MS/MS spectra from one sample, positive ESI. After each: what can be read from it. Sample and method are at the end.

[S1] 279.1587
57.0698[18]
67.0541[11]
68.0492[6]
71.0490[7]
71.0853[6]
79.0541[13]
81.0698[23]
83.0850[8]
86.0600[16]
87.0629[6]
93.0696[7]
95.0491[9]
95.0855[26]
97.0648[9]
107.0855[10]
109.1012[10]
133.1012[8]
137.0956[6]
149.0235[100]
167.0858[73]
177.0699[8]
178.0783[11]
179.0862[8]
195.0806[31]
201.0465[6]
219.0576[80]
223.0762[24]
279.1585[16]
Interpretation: Best ion formula, uncertain: C16H23O4+. Retention 5.6 min.
Assigned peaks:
- 279.1585 C16H23O4+ precursor
- 195.0806 C14H11O+ (C2H12O3 lost)
- 179.0862 C14H11+
- 178.0783 C14H10+•
- 177.0699 C14H9+
- 167.0858 C13H11+
- 149.0235 C8H5O3+
- 137.0956 C9H13O+
- 109.1012 C8H13+
- 107.0855 C8H11+
- 97.0648 C6H9O+
- 95.0855 C7H11+
- 95.0491 C6H7O+
- 93.0696 C7H9+
- 83.0850 C6H11+
- 81.0698 C6H9+
- 79.0541 C6H7+
- 71.0853 C5H11+
- 71.0490 C4H7O+
- 67.0541 C5H7+
- 57.0698 C4H9+
Possible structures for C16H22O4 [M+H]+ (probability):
- 0.10 Diisobutyl phthalate, CC(C)COC(=O)c1ccccc1C(=O)OCC(C)C
- 0.09 Dibutyl phthalate, CCCCOC(=O)c1ccccc1C(=O)OCCCC
- 0.06 Octyl hydrogen phthalate, CCCCCCCCOC(=O)c1ccccc1C(=O)O
- 0.75 not listed

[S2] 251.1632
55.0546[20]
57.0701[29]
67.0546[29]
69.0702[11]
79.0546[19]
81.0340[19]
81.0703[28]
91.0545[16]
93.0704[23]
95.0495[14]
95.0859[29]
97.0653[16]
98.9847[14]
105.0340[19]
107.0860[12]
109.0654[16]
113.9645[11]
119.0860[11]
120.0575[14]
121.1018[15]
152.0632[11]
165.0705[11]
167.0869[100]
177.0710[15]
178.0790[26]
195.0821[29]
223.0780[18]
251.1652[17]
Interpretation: Small ions: 121.1018 C9H13+, 119.0860 C9H11+, 109.0654 C7H9O+, 107.0860 C8H11+, 97.0653 C6H9O+, 95.0859 C7H11+, 95.0495 C6H7O+, 93.0704 C7H9+, 91.0545 C7H7+, 81.0703 C6H9+, 81.0340 C5H5O+, 79.0546 C6H7+, 69.0702 C5H9+, 67.0546 C5H7+, 57.0701 C4H9+, 55.0546 C4H7+. Possible markers: 91.0545 (benzyl or tropylium). No formula scored well. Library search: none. Retention 6.3 min.

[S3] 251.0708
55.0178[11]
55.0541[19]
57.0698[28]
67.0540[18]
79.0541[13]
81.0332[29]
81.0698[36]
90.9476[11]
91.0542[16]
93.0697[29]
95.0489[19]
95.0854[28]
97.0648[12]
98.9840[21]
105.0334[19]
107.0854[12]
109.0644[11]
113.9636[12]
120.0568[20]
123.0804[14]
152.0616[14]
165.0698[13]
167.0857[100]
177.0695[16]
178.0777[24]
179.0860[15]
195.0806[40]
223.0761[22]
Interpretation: Best ion formula, uncertain: C16H11O3+. Retention 6.1 min.

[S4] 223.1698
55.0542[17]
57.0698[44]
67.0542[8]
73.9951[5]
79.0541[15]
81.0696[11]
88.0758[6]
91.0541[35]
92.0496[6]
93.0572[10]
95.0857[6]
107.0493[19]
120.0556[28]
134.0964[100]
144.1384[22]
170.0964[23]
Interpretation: Ion C14H23O2+, likely [M+H]+ of C14H22O2; structure open. Retention 5.4 min.

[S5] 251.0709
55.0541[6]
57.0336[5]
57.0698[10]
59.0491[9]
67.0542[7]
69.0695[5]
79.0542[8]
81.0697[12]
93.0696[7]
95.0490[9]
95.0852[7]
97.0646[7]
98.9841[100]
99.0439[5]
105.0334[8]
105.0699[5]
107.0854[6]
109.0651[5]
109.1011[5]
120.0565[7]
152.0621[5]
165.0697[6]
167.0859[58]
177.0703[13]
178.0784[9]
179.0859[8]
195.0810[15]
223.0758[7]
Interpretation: Ion C16H11O3+, likely [M+H]+ of C16H10O3; structure open. Some main peaks are unassigned, so the spectrum may be mixed. Retention 4.9 min.

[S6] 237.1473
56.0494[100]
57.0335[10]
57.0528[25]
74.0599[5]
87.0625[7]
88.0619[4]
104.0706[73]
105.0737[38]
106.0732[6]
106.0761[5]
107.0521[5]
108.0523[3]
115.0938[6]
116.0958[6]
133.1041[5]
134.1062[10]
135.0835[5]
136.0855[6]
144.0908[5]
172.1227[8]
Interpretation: Best ion formula, uncertain: C14H21O3+. A better scan would help confirm this. Some main peaks are unassigned, so the spectrum may be mixed. Retention 5.0 min.

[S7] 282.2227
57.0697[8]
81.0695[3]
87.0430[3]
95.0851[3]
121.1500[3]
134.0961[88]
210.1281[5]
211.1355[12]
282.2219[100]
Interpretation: Tentatively N-phenyl-4-(2,4,4-trimethylpentan-2-yl)aniline, CC(C)(C)CC(C)(C)c1ccc(Nc2ccccc2)cc1 (C20H27N, [M+H]+). Class: Benzene and substituted derivatives. Retention 5.9 min.
Assigned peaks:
- 282.2219 C20H28N+ precursor
- 211.1355 C15H17N+•
- 210.1281 C15H16N+ (C5H12 lost)
- 134.0961 C9H12N+
- 57.0697 C4H9+
Possible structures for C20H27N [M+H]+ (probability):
- 0.55 N-phenyl-4-(2,4,4-trimethylpentan-2-yl)aniline, CC(C)(C)CC(C)(C)c1ccc(Nc2ccccc2)cc1
- 0.10 DBDPA, CC(C)(C)c1ccc(Nc2ccc(C(C)(C)C)cc2)cc1
- 0.06 4-(2-methylheptan-2-yl)-N-phenylaniline, CCCCCC(C)(C)c1ccc(Nc2ccccc2)cc1
- 0.29 not listed

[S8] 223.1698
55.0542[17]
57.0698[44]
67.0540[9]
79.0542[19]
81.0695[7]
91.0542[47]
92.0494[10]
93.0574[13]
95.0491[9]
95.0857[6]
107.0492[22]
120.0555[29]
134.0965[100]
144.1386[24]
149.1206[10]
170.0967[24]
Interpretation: Ion C14H23O2+, likely [M+H]+ of C14H22O2; structure open. Retention 5.1 min.

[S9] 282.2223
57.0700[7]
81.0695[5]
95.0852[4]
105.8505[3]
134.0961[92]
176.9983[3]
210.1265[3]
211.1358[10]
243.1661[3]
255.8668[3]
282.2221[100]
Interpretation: Tentatively N-phenyl-4-(2,4,4-trimethylpentan-2-yl)aniline, CC(C)(C)CC(C)(C)c1ccc(Nc2ccccc2)cc1 (C20H27N, [M+H]+). Retention 6.3 min.
Assigned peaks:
- 282.2221 C20H28N+ precursor
- 211.1358 C15H17N+•
- 134.0961 C9H12N+
- 95.0852 C7H11+
- 81.0695 C6H9+
- 57.0700 C4H9+
Possible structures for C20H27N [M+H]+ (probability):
- 0.55 N-phenyl-4-(2,4,4-trimethylpentan-2-yl)aniline, CC(C)(C)CC(C)(C)c1ccc(Nc2ccccc2)cc1
- 0.10 DBDPA, CC(C)(C)c1ccc(Nc2ccc(C(C)(C)C)cc2)cc1
- 0.06 4-(2-methylheptan-2-yl)-N-phenylaniline, CCCCCC(C)(C)c1ccc(Nc2ccccc2)cc1
- 0.29 not listed

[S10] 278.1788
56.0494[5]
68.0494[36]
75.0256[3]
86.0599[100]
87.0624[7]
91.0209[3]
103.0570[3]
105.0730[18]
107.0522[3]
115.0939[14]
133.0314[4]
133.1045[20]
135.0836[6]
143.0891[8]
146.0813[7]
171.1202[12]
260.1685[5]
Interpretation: Tentative formulas, best first: C13H28NO3S+ (90% of fragment height). The first would be C13H27NO3S as [M+H]+. If C13H28NO3S+: fragment formulas: 260.1685 C13H26NO2S+, 171.1202 C10H19S+, 146.0813 C6H12NO3+, 143.0891 C8H15S+, 135.0836 C6H15OS+, 105.0730 C5H13S+, 86.0599 C4H8NO+, 68.0494 C4H6N+, 56.0494 C3H6N+. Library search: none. Retention 5.7 min.

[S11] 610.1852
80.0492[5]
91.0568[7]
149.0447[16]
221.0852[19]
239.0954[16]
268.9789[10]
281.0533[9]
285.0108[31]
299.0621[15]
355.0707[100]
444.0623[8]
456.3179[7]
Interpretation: Likely siloxane background ion. Retention 5.7 min.

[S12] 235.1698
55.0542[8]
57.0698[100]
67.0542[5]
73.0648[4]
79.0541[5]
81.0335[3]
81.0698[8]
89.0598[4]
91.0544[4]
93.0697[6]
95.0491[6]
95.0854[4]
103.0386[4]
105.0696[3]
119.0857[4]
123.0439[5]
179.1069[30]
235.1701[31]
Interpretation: Tentatively 3,5-Ditert-butyl-4-hydroxybenzaldehyde, CC(C)(C)c1cc(C=O)cc(C(C)(C)C)c1O (C15H22O2, [M+H]+). Retention 5.3 min.
Assigned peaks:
- 235.1701 C15H23O2+ precursor
- 179.1069 C11H15O2+ (C4H8 lost)
- 123.0439 C7H7O2+
- 119.0857 C9H11+
- 95.0854 C7H11+
- 95.0491 C6H7O+
- 93.0697 C7H9+
- 81.0698 C6H9+
- 79.0541 C6H7+
- 67.0542 C5H7+
- 57.0698 C4H9+
- 55.0542 C4H7+
Possible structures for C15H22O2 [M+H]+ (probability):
- 0.51 3,5-Ditert-butyl-4-hydroxybenzaldehyde, CC(C)(C)c1cc(C=O)cc(C(C)(C)C)c1O
- 0.12 3,5-Di-tert-butylsalicylaldehyde, CC(C)(C)c1cc(C=O)c(O)c(C(C)(C)C)c1
- 0.37 not listed

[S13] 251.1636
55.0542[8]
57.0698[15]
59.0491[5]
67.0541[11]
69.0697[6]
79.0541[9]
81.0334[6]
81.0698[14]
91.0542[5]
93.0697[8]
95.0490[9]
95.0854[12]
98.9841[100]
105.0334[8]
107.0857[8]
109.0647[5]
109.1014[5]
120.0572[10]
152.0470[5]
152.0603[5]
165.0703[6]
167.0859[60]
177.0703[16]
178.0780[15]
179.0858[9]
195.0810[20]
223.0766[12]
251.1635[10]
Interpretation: Small ions: 107.0857 C8H11+, 95.0854 C7H11+, 93.0697 C7H9+, 91.0542 C7H7+, 81.0698 C6H9+, 79.0541 C6H7+, 69.0697 C5H9+, 67.0541 C5H7+, 59.0491 C3H7O+, 57.0698 C4H9+, 55.0542 C4H7+. No formula scored well. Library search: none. Retention 5.1 min.

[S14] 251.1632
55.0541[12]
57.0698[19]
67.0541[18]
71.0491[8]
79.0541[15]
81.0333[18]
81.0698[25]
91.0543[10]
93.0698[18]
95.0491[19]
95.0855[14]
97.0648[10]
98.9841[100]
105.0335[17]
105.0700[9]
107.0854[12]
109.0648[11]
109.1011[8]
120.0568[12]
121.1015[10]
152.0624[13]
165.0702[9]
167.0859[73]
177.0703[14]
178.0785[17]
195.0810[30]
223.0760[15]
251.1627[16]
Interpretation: Small ions: 121.1015 C9H13+, 109.1011 C8H13+, 107.0854 C8H11+, 105.0700 C8H9+, 95.0855 C7H11+, 93.0698 C7H9+, 91.0543 C7H7+, 81.0698 C6H9+, 79.0541 C6H7+, 67.0541 C5H7+, 57.0698 C4H9+, 55.0541 C4H7+. No formula scored well. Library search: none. Retention 5.5 min.

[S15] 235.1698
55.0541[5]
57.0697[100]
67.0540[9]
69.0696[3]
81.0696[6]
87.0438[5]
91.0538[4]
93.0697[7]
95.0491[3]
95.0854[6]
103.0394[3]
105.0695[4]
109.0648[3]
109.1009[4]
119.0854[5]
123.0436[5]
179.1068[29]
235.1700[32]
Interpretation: Tentatively 3,5-Ditert-butyl-4-hydroxybenzaldehyde, CC(C)(C)c1cc(C=O)cc(C(C)(C)C)c1O (C15H22O2, [M+H]+). Retention 6.1 min.
Assigned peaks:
- 235.1700 C15H23O2+ precursor
- 179.1068 C11H15O2+ (C4H8 lost)
- 123.0436 C7H7O2+
- 119.0854 C9H11+
- 95.0854 C7H11+
- 93.0697 C7H9+
- 87.0438 C4H7O2+
- 81.0696 C6H9+
- 67.0540 C5H7+
- 57.0697 C4H9+
- 55.0541 C4H7+
Possible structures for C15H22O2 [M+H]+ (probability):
- 0.52 3,5-Ditert-butyl-4-hydroxybenzaldehyde, CC(C)(C)c1cc(C=O)cc(C(C)(C)C)c1O
- 0.12 3,5-Di-tert-butylsalicylaldehyde, CC(C)(C)c1cc(C=O)c(O)c(C(C)(C)C)c1
- 0.36 not listed

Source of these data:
Mass spectrometer: Orbitrap ID-X
Run type: blank
Method: Orbitrap ID-X LC-MS/MS
Study: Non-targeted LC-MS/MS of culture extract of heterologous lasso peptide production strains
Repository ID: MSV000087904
